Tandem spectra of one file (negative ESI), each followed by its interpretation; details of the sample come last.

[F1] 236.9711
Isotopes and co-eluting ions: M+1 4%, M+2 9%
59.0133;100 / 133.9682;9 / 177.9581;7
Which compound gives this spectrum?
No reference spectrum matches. Ranked ion formulas (unconfirmed): C6H5O8S- 0.74. If right, neutral C6H6O8S, [M-H]-. Low-mass fragments fit 59.0133 C2H3O2-. Retention time: 22.9 min.

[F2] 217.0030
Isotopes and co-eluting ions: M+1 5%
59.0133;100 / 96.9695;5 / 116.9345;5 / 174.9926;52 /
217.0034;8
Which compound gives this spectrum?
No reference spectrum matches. Ranked ion formulas (unconfirmed): C4H11O6P2- 0.47. Neutral losses: C2H2O to 174.9926. Low-mass fragments fit 59.0133 C2H3O2-. Retention time: 22.9 min.

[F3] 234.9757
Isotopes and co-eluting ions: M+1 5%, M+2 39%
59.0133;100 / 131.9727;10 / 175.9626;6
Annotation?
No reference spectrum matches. Ranked ion formulas (unconfirmed): C6H4ClN2O6- 0.18. Low-mass fragments fit 59.0133 C2H3O2-. Retention time: 22.9 min.

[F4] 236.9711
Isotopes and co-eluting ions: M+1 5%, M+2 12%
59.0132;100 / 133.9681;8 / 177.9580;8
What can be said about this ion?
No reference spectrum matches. Ranked ion formulas (unconfirmed): C6H5O8S- 0.81. If right, neutral C6H6O8S, [M-H]-. Low-mass fragments fit 59.0132 C2H3O2-. Retention time: 23.0 min.

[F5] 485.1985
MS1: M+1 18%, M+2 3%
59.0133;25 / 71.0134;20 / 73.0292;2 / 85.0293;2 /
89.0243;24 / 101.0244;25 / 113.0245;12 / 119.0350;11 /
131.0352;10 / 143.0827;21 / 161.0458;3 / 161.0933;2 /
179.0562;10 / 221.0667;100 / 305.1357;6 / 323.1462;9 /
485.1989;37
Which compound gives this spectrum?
[M-H]- of C18H34N2O13; a weak lead is Glucosylgalactosyl hydroxylysine, NCC(CCC(N)C(=O)O)OC1OC(CO)C(O)C(O)C1OC1OC(CO)C(O)C(O)C1O or something close to it. Retention time: 23.0 min.
Assigned peaks: m/z 485.1989 precursor; m/z 323.1462 C12H23N2O8- (loss of C6H10O5); m/z 305.1357 C12H21N2O7- (loss of C6H12O6); m/z 221.0667 C8H13O7-; m/z 179.0562 C6H11O6-; m/z 143.0827 C6H11N2O2-; m/z 131.0352 C5H7O4-; m/z 119.0350 C4H7O4-; m/z 113.0245 C5H5O3-; m/z 101.0244 C4H5O3-; m/z 89.0243 C3H5O3-; m/z 71.0134 C3H3O2-; m/z 59.0133 C2H3O2-
Structure candidates for C18H34N2O13 [M-H]-, most likely first: Glucosylgalactosyl hydroxylysine, NCC(CCC(N)C(=O)O)OC1OC(CO)C(O)C(O)C1OC1OC(CO)C(O)C(O)C1O, p=0.35; 3''-deamino-3''-hydroxykanamycin X, NC1CC(N)C(OC2OC(CO)C(O)C(O)C2O)C(O)C1OC1OC(CO)C(O)C(O)C1O, p=0.07; none of these, p=0.58

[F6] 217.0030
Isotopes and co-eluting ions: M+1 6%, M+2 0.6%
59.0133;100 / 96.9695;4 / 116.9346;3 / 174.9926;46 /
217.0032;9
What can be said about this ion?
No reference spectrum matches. Ranked ion formulas (unconfirmed): C4H11O6P2- 0.29. Neutral losses: C2H2O to 174.9926. Low-mass fragments fit 59.0133 C2H3O2-. Retention time: 23.0 min.

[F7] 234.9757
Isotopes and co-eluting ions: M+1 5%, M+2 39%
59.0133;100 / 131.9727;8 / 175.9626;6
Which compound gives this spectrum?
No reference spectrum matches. Ranked ion formulas (unconfirmed): C6H4ClN2O6- 0.36. Low-mass fragments fit 59.0133 C2H3O2-. Retention time: 23.1 min.

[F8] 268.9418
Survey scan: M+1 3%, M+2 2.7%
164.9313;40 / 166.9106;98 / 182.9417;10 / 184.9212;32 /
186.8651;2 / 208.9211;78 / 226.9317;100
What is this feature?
Likely inorganic or metal-containing ion. Retention time: 23.1 min.

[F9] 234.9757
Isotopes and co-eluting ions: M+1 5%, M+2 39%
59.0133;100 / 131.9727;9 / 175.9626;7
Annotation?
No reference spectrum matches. Ranked ion formulas (unconfirmed): C6H4ClN2O6- 0.36. Low-mass fragments fit 59.0133 C2H3O2-. Retention time: 23.2 min.

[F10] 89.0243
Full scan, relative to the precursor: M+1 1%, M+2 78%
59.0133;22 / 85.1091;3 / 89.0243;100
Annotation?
Ion C3H5O3-, likely [M-H]- of C3H6O3; structure open. This scan alone may not settle the call. Retention time: 23.2 min.
Assigned peaks: m/z 89.0243 precursor; m/z 59.0133 C2H3O2- (loss of CH2O)
Structure candidates for C3H6O3 [M-H]-, most likely first: 3-hydroxypropionic acid, O=C(O)CCO, p=0.30; Methoxyacetic acid, COCC(=O)O, p=0.10; oxetane-2,2-diol, OC1(O)CCO1, p=0.08; none of these, p=0.52

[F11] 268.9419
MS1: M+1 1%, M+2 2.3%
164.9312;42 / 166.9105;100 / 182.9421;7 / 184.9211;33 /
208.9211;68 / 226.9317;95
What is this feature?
Likely inorganic or metal-containing ion. Retention time: 23.3 min.

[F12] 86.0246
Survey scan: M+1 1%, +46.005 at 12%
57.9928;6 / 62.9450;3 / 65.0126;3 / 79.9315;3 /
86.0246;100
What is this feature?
Ion C3H4NO2-, likely [M-H]- of C3H5NO2; structure open. Retention time: 23.3 min.

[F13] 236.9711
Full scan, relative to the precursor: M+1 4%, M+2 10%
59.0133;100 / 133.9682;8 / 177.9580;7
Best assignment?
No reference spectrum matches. Ranked ion formulas (unconfirmed): C6H5O8S- 0.74. If right, neutral C6H6O8S, [M-H]-. Low-mass fragments fit 59.0133 C2H3O2-. Retention time: 23.4 min.

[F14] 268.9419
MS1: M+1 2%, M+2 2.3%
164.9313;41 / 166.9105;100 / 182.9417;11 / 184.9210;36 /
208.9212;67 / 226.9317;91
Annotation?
Likely inorganic or metal-containing ion. Retention time: 23.4 min.

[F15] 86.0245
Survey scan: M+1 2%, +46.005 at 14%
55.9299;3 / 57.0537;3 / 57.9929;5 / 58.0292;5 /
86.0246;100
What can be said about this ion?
Ion C3H4NO2-, likely [M-H]- of C3H5NO2; structure open. Retention time: 23.4 min.
Assigned peaks: m/z 86.0246 precursor; m/z 58.0292 C2H4NO- (loss of CO); m/z 57.9929 CNO2- (loss of C2H4)
Structure candidates for C3H5NO2 [M-H]-, most likely first: Dehydroalanine, C=C(N)C(=O)O, p=0.34; 4,5-dihydro-1,2-oxazol-3-ol, OC1=NOCC1, p=0.04; none of these, p=0.62

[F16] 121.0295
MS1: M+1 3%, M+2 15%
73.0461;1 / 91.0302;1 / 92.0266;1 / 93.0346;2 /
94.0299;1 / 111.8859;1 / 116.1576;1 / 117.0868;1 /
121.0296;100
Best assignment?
[M-H]- of C7H6O2; a weak lead is 3-Hydroxybenzaldehyde, O=Cc1cccc(O)c1 or something close to it. Retention time: 23.4 min.

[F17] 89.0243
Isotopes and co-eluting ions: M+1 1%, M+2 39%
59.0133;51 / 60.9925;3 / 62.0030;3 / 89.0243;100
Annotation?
Ion C3H5O3-, likely [M-H]- of C3H6O3; structure open. Retention time: 23.5 min.
Assigned peaks: m/z 89.0243 precursor; m/z 60.9925 CHO3- (loss of C2H4); m/z 59.0133 C2H3O2- (loss of CH2O)
Structure candidates for C3H6O3 [M-H]-, most likely first: 3-hydroxypropionic acid, O=C(O)CCO, p=0.16; Methoxyacetic acid, COCC(=O)O, p=0.06; oxetane-2,2-diol, OC1(O)CCO1, p=0.05; 2-(hydroxymethyl)oxiran-2-ol, OCC1(O)CO1, p=0.05; 3-(hydroxymethyl)oxiran-2-ol, OCC1OC1O, p=0.05; none of these, p=0.63

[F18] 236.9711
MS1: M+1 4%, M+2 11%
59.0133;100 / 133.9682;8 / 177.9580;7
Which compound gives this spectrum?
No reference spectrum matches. Ranked ion formulas (unconfirmed): C6H5O8S- 0.84. If right, neutral C6H6O8S, [M-H]-. Low-mass fragments fit 59.0133 C2H3O2-. Retention time: 23.5 min.

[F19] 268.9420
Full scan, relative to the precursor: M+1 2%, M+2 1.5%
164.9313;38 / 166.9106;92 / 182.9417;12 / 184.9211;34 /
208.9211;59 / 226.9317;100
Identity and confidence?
Likely inorganic or metal-containing ion. Retention time: 23.5 min.

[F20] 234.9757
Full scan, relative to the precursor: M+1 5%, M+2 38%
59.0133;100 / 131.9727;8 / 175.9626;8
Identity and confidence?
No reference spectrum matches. Ranked ion formulas (unconfirmed): C6H4ClN2O6- 0.26. Low-mass fragments fit 59.0133 C2H3O2-. Retention time: 23.5 min.

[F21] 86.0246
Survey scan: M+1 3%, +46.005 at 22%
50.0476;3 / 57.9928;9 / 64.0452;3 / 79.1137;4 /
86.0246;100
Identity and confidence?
Ion C3H4NO2-, likely [M-H]- of C3H5NO2; structure open. Retention time: 23.6 min.

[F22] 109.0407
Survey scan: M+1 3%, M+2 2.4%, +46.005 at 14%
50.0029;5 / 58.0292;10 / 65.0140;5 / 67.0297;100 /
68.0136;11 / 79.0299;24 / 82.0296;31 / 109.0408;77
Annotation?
Ion C5H5N2O-, likely [M-H]- of C5H6N2O; structure open. This scan alone may not settle the call. Retention time: 23.6 min.
Assigned peaks: m/z 109.0408 precursor; m/z 82.0296 C4H4NO- (loss of HCN); m/z 79.0299 C4H3N2- (loss of CH2O); m/z 68.0136 C3H2NO- (loss of C2H3N); m/z 67.0297 C3H3N2- (loss of C2H2O); m/z 65.0140 C3HN2- (loss of C2H4O); m/z 50.0029 C3N- (loss of C2H5NO)
Structure candidates for C5H6N2O [M-H]-, most likely first: N-[(Z)-2-cyanoethenyl]acetamide, CC(=O)NC=CC#N, p=0.45; N-(1-cyanoethenyl)acetamide, C=C(C#N)NC(C)=O, p=0.11; 1-Acetylimidazole, CC(=O)n1ccnc1, p=0.03; none of these, p=0.41

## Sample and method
Species: Mus musculus
MS platform: Thermo Exactive Plus Orbitrap
Genotype: wild type
Treatment: cystine starvation plus LPS
Method: HILIC, negative mode
Material: bone marrow-derived macrophages
Time: 9 h
Run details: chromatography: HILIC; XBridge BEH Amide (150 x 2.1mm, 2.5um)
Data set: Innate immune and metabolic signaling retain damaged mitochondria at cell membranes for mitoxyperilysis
